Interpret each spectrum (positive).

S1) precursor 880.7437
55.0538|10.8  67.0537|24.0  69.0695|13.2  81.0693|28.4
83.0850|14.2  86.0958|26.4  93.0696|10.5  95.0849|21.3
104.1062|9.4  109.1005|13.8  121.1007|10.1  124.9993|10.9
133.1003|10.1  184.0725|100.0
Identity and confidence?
Small ions: 133.1003 C10H13+, 121.1007 C9H13+, 109.1005 C8H13+, 104.1062 C5H14NO+, 95.0849 C7H11+, 93.0696 C7H9+, 86.0958 C5H12N+, 83.0850 C6H11+, 81.0693 C6H9+, 69.0695 C5H9+, 67.0537 C5H7+, 55.0538 C4H7+. Retention 1016 s.

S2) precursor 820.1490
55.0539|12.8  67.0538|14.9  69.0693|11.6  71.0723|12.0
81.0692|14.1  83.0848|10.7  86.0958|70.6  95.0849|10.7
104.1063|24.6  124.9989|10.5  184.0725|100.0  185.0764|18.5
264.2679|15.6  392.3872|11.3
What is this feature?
Small ions: 104.1063 C5H14NO+, 95.0849 C7H11+, 86.0958 C5H12N+, 83.0848 C6H11+, 81.0692 C6H9+, 69.0693 C5H9+, 67.0538 C5H7+, 55.0539 C4H7+. Possible markers: 104.1063 (choline). Retention 1017 s.

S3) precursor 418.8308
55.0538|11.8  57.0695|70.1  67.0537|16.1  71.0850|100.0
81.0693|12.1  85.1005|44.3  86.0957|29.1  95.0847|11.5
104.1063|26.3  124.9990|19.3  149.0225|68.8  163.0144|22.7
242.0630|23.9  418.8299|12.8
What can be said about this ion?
Small ions: 104.1063 C5H14NO+, 95.0847 C7H11+, 86.0957 C5H12N+, 85.1005 C6H13+, 81.0693 C6H9+, 71.0850 C5H11+, 67.0537 C5H7+, 57.0695 C4H9+, 55.0538 C4H7+. Possible markers: 104.1063 (choline). Retention 1019 s.

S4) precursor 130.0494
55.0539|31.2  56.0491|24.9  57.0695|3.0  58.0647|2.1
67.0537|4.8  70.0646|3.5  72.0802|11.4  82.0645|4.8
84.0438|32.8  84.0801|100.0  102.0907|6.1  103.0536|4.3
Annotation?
Ion C5H8NO3+, likely [M+H]+ of C5H7NO3; structure open. Some main peaks are unassigned, so the spectrum may be mixed. Retention 1028 s.

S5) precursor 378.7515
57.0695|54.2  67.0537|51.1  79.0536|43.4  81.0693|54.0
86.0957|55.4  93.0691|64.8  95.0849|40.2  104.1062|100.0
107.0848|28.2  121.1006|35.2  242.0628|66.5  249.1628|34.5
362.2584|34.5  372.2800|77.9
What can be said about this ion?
Small ions: 121.1006 C9H13+, 107.0848 C8H11+, 104.1062 C5H14NO+, 95.0849 C7H11+, 93.0691 C7H9+, 86.0957 C5H12N+, 81.0693 C6H9+, 79.0536 C6H7+, 67.0537 C5H7+, 57.0695 C4H9+. Possible markers: 104.1062 (choline). Retention 1030 s.

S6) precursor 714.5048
57.0695|23.1[C4H9+]  67.0538|28.4[C5H7+]  81.0692|31.7[C6H9+]  86.0958|100.0[C5H12N+]
93.0693|25.8[C7H9+]  95.0849|28.8[C7H11+]  104.1063|34.2[C5H14NO+]  121.1002|18.8[C9H13+]
184.0724|53.8[C5H15NO4P+]  264.2677|25.0[C18H34N+]  308.2937|24.9[C20H38NO+]  502.4974|27.1
520.5071|20.3  573.4883|36.7
Best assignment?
Tentative composition C39H73NO8P+. Retention 1030 s.

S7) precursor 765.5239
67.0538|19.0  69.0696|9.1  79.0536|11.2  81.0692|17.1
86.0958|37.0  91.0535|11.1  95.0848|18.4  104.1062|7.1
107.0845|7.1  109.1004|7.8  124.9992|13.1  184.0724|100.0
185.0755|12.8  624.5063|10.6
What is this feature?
Tentative composition C43H75NO8P+. The selected precursor is its M+1 isotope peak. Retention 1032 s.

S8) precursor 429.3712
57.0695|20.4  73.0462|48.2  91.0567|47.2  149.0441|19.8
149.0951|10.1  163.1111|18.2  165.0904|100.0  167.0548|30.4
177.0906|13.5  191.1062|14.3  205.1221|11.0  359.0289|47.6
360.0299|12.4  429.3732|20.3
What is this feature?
Tentative composition C29H49O2+. Retention 1035 s.

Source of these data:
Sample origin: Homo sapiens
Mass spectrometer: Orbitrap Fusion Lumos
Preparation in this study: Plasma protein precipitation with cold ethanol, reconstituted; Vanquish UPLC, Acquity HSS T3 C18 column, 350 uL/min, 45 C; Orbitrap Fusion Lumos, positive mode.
Method: C18 HSS T3, positive mode
Material: plasma (NIST RM 8231 suite)
Group: suite 1 material C
Extract: cold ethanol protein precipitation
Project: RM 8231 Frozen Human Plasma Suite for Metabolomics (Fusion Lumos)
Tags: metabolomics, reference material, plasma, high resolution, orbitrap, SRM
